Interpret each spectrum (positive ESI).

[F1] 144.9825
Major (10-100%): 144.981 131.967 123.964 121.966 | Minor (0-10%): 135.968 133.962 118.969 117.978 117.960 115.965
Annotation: Reads as inorganic or metal-containing ion. Elutes at 722 s.

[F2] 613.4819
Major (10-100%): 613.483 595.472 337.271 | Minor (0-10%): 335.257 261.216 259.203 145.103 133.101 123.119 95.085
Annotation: The ion is C39H65O5+. A better scan would help confirm this. Elutes at 724 s.

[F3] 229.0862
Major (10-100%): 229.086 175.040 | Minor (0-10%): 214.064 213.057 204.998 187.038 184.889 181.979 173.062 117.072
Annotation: The ion is C14H13O3+. Elutes at 726 s.

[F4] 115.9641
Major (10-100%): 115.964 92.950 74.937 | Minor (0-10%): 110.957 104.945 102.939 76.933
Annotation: Reads as inorganic or metal-containing ion. Elutes at 736 s.

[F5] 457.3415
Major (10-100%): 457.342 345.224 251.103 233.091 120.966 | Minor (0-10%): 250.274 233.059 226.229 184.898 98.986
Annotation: Tentative composition C24H51NaO4P+. Elutes at 740 s.

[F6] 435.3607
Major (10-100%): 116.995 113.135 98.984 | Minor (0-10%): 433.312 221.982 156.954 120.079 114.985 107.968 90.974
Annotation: [M+H]+ of C24H51O4P; best candidate, uncertain: Tris(2-ethylhexyl)phosphate, CCCCC(CC)COP(=O)(OCC(CC)CCCC)OCC(CC)CCCC. Likely class: Organic phosphoric acids and derivatives. Elutes at 740 s.
Structure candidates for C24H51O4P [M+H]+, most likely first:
Tris(2-ethylhexyl)phosphate, CCCCC(CC)COP(=O)(OCC(CC)CCCC)OCC(CC)CCCC, p=0.61
trioctyl phosphate, CCCCCCCCOP(=O)(OCCCCCCCC)OCCCCCCCC, p=0.04
other, p=0.35
Peak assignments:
98.984 H4O4P+

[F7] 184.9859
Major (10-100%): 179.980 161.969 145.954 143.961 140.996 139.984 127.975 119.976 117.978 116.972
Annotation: Reads as inorganic or metal-containing ion. Elutes at 741 s.

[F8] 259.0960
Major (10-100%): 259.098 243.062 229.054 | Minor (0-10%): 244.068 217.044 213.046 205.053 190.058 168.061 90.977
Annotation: The ion is C15H15O4+. A better scan would help confirm this. Elutes at 750 s.

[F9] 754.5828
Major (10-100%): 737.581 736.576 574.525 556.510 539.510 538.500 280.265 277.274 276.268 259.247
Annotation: Probably HexCer 37:3;O3, C43H79NO9, as [M+H]+. Elutes at 750 s.
Peak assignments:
736.576 C43H78NO8+ (H2O lost)
556.510 C37H66NO2+ (C6H14O7 lost)
280.265 C18H34NO+
276.268 C19H34N+

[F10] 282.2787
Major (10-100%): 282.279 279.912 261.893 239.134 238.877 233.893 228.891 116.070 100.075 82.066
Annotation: Tentative composition C18H36NO+. A better scan would help confirm this. Much of the strong signal is not assigned to this ion. Elutes at 752 s.

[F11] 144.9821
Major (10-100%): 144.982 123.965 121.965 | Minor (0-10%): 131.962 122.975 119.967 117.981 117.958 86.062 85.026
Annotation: Reads as inorganic or metal-containing ion. Elutes at 754 s.

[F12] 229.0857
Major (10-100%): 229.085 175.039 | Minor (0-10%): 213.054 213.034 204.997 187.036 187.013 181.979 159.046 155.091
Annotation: Tentative composition C14H13O3+. Elutes at 760 s.

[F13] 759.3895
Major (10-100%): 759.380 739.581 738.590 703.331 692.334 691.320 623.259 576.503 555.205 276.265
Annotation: The ion is C48H55O8+. A better scan would help confirm this. Much of the strong signal is not assigned to this ion. Elutes at 766 s.

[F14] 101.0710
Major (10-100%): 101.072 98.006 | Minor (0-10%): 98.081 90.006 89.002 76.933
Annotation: Likely formula C4H8N2O ([M+H]+, ion C4H9N2O+). Elutes at 769 s.

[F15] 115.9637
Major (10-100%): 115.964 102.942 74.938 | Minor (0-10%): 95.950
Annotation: Reads as inorganic or metal-containing ion. A better scan would help confirm this. Elutes at 771 s.

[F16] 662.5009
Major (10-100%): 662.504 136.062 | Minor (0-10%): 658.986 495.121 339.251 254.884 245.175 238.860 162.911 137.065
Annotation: Tentative composition C40H64N5O3+. A better scan would help confirm this. Elutes at 774 s.
Peak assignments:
662.504 precursor
136.062 C5H6N5+

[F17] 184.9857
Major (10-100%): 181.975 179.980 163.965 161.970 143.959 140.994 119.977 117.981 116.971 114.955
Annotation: Reads as inorganic or metal-containing ion. Elutes at 774 s.

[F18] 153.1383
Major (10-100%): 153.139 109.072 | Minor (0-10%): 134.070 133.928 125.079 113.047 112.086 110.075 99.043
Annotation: Tentative composition C9H17N2+. A better scan would help confirm this. Elutes at 778 s.

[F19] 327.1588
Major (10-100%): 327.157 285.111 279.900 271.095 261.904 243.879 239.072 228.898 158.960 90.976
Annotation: Mass differences fit C4H8 to 271.095. Elutes at 779 s.

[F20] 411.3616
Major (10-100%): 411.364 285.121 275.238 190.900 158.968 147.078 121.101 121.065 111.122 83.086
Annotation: Tentative composition C29H47O+. A better scan would help confirm this. Elutes at 779 s.
Peak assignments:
411.364 precursor
275.238 C19H31O+ (C10H16 lost)
121.101 C9H13+
121.065 C8H9O+
83.086 C6H11+

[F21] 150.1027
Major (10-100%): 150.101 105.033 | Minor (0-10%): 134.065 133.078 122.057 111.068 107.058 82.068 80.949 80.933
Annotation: Likely formula C8H11N3 ([M+H]+, ion C8H12N3+). Elutes at 779 s.

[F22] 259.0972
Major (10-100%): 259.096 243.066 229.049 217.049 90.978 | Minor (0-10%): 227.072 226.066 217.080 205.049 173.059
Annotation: The ion is C15H15O4+. Elutes at 784 s.

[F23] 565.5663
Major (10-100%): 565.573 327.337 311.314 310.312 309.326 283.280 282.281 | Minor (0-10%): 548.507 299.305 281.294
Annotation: Ranked ion formulas (unconfirmed): C36H73N2O2+ (41% of fragment height). Elutes at 785 s.

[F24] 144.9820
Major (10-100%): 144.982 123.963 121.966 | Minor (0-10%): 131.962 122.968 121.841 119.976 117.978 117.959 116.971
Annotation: Reads as inorganic or metal-containing ion. Elutes at 788 s.

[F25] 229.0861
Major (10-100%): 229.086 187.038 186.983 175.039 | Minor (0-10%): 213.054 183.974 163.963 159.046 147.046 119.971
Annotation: The ion is C14H13O3+. Elutes at 790 s.

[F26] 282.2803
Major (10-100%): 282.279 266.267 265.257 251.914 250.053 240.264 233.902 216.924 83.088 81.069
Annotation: Tentative composition C18H36NO+. A better scan would help confirm this. Much of the strong signal is not assigned to this ion. Elutes at 798 s.

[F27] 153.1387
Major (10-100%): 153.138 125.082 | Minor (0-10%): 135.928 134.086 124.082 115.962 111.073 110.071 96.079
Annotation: Tentative composition C9H17N2+. Elutes at 799 s.

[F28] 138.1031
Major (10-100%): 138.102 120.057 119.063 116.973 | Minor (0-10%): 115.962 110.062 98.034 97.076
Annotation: The ion is C7H12N3+. A better scan would help confirm this. Elutes at 800 s.

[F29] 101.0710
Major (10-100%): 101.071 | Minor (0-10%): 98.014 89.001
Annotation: Tentative composition C4H9N2O+. A better scan would help confirm this. Elutes at 802 s.

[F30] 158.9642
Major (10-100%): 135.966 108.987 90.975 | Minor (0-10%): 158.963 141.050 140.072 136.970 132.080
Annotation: Probably not a sample metabolite as such: salt cluster ion, C2H2O4Na3+. A better scan would help confirm this. Elutes at 806 s.

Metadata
Source: Citrus sinensis
Instrument: maXis 4G
Preparation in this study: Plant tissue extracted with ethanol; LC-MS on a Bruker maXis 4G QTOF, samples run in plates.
Sample metadata: health: Sick; strain: Valencia; genotype: rootstock: Swingle; hlb disease rating: 4; material: Roots
Study: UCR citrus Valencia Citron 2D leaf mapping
